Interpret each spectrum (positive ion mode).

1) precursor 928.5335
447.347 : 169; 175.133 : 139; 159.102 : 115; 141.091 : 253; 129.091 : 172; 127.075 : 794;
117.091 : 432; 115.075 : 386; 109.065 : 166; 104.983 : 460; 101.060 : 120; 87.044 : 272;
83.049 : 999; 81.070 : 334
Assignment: By mass alone: 87.044 C4H7O2+, 81.070 C6H9+. tR 540 s.

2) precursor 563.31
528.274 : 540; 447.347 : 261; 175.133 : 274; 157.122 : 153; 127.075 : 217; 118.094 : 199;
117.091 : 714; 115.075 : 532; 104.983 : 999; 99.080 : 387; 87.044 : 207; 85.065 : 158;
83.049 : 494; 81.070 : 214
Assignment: By mass alone: 87.044 C4H7O2+, 81.070 C6H9+. tR 534 s.

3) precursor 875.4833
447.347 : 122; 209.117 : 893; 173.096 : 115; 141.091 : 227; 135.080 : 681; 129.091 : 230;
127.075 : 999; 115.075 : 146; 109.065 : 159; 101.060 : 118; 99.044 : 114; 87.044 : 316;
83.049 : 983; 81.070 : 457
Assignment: By mass alone: 87.044 C4H7O2+, 81.070 C6H9+. tR 528 s.

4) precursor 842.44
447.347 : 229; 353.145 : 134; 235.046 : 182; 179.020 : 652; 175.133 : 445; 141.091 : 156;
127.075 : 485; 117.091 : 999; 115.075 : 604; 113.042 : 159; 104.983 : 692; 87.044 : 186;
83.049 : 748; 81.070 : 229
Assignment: By mass alone: 87.044 C4H7O2+, 81.070 C6H9+. tR 548 s.

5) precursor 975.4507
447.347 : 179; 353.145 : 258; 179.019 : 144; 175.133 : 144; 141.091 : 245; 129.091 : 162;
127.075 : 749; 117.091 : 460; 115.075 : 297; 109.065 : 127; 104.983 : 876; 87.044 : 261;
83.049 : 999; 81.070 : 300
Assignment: By mass alone: 87.044 C4H7O2+, 81.070 C6H9+. tR 547 s.

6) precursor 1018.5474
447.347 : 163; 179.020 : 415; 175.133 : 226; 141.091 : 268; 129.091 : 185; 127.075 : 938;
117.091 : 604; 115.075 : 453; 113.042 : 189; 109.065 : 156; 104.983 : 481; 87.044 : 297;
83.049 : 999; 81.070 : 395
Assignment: By mass alone: 87.044 C4H7O2+, 81.070 C6H9+. tR 542 s.

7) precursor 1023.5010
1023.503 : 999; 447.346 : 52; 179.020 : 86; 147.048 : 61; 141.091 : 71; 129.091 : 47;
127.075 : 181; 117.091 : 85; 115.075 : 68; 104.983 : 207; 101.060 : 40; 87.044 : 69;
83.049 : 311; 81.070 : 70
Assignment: By mass alone: 117.091 C6H13O2+, 101.060 C5H9O2+, 87.044 C4H7O2+, 81.070 C6H9+. tR 538 s.

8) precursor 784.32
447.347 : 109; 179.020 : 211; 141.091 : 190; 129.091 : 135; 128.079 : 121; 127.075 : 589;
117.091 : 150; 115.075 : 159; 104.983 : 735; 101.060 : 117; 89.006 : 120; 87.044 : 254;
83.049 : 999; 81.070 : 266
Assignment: By mass alone: 87.044 C4H7O2+, 81.070 C6H9+. tR 542 s.

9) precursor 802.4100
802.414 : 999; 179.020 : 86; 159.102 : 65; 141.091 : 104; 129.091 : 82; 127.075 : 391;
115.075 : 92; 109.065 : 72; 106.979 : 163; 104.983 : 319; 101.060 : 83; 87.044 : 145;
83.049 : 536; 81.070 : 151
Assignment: By mass alone: 87.044 C4H7O2+, 81.070 C6H9+. tR 550 s.

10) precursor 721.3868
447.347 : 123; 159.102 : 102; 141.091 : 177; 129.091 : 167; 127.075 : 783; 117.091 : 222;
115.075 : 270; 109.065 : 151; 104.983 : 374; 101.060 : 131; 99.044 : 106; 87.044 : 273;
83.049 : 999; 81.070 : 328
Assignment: By mass alone: 87.044 C4H7O2+, 81.070 C6H9+. tR 538 s.

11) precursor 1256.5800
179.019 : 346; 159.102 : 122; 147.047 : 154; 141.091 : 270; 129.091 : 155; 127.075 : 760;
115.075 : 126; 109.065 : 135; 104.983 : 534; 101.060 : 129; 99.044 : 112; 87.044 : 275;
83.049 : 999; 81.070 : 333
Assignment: By mass alone: 87.044 C4H7O2+, 81.070 C6H9+. tR 548 s.

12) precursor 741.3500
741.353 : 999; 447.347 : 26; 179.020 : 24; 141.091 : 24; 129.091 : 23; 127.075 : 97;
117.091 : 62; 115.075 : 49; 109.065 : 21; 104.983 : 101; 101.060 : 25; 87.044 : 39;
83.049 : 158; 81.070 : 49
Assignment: By mass alone: 109.065 C7H9O+, 87.044 C4H7O2+, 81.070 C6H9+. tR 538 s.

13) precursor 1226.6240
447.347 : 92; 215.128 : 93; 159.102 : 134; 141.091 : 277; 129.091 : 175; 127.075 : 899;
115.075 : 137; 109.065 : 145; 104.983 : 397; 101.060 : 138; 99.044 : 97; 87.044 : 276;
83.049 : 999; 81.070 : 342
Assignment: By mass alone: 87.044 C4H7O2+, 81.070 C6H9+. tR 552 s.

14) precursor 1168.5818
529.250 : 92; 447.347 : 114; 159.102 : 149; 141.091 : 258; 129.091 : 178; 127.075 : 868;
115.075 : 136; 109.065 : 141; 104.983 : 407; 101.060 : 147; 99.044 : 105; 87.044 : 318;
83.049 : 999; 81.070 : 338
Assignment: By mass alone: 87.044 C4H7O2+, 81.070 C6H9+. tR 542 s.

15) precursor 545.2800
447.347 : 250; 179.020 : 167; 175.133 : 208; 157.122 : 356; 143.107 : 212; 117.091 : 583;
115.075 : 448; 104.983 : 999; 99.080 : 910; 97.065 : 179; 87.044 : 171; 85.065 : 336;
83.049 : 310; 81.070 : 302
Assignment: By mass alone: 87.044 C4H7O2+, 81.070 C6H9+. tR 535 s.

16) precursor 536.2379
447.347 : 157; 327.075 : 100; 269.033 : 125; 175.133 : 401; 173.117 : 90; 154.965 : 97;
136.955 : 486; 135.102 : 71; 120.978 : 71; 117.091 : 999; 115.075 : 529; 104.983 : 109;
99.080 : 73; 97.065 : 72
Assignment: By mass alone: 135.102 C6H15O3+. tR 545 s.

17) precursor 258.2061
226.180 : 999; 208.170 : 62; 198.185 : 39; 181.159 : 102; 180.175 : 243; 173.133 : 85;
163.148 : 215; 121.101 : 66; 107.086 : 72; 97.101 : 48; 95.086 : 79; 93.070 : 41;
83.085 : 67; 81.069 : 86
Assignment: By mass alone: 95.086 C7H11+, 83.085 C6H11+, 81.069 C6H9+. tR 551 s.

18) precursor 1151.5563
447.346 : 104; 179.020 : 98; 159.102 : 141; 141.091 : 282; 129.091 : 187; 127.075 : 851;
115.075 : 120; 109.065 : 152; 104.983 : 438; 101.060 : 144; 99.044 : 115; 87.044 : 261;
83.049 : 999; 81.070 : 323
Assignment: By mass alone: 87.044 C4H7O2+, 81.070 C6H9+. tR 527 s.

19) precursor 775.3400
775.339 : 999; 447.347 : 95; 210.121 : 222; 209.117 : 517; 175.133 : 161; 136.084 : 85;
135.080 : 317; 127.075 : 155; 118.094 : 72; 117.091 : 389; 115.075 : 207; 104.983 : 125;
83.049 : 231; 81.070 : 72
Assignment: By mass alone: 81.070 C6H9+. tR 552 s.

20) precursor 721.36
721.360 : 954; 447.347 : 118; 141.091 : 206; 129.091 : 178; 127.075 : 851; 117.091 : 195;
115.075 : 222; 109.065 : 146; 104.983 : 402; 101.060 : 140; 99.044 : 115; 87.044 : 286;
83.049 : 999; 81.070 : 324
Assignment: By mass alone: 87.044 C4H7O2+, 81.070 C6H9+. tR 527 s.

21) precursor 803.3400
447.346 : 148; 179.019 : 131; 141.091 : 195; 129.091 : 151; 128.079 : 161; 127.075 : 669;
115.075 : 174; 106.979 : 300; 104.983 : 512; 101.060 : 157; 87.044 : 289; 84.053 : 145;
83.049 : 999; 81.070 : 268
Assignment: By mass alone: 87.044 C4H7O2+, 81.070 C6H9+. tR 552 s.

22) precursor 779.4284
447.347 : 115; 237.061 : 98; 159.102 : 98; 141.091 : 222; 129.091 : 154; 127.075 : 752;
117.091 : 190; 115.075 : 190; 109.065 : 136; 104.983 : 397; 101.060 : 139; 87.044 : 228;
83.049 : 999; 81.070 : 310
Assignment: By mass alone: 87.044 C4H7O2+, 81.070 C6H9+. tR 541 s.

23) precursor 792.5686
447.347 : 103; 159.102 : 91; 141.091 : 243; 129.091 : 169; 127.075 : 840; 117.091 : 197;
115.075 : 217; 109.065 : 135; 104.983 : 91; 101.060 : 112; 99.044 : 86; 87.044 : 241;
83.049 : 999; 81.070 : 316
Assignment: By mass alone: 87.044 C4H7O2+, 81.070 C6H9+. tR 538 s.

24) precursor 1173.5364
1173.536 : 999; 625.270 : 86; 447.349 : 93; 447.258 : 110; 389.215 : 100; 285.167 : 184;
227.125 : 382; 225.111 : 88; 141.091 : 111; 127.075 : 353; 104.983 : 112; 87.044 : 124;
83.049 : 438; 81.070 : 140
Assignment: By mass alone: 87.044 C4H7O2+, 81.070 C6H9+. tR 535 s.

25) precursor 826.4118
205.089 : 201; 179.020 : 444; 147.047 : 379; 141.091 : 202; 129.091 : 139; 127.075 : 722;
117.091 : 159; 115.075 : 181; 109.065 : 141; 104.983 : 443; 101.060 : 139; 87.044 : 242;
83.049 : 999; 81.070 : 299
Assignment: By mass alone: 87.044 C4H7O2+, 81.070 C6H9+. tR 533 s.

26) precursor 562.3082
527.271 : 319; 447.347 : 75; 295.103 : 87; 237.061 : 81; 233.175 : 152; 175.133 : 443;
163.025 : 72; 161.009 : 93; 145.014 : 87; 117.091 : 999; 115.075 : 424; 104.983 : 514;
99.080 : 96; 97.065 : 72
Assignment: By mass alone: 145.014 C5H5O5+. tR 543 s.

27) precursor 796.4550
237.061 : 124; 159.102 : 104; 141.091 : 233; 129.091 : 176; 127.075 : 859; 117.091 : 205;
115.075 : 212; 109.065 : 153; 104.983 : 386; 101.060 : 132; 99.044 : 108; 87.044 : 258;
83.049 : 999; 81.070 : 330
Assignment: By mass alone: 87.044 C4H7O2+, 81.070 C6H9+. tR 545 s.

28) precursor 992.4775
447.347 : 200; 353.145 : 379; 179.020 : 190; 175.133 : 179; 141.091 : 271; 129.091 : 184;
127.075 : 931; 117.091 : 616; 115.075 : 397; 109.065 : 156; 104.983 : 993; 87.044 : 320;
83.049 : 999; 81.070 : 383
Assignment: By mass alone: 87.044 C4H7O2+, 81.070 C6H9+. tR 549 s.

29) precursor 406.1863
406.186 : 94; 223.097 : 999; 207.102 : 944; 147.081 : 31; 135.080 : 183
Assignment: Unassigned. tR 530 s.

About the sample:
Source given for the study: environmental samples
Instrument: Q Exactive
Study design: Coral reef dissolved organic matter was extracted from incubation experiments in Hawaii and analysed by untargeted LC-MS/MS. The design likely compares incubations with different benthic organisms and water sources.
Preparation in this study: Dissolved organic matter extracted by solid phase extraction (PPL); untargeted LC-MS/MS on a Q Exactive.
Setting: coral reef incubation experiment
Material: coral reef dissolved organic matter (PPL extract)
Extract: solid phase extraction PPL
Project: Coral reef DOM - REACTOME Hawaii 2017
Accession: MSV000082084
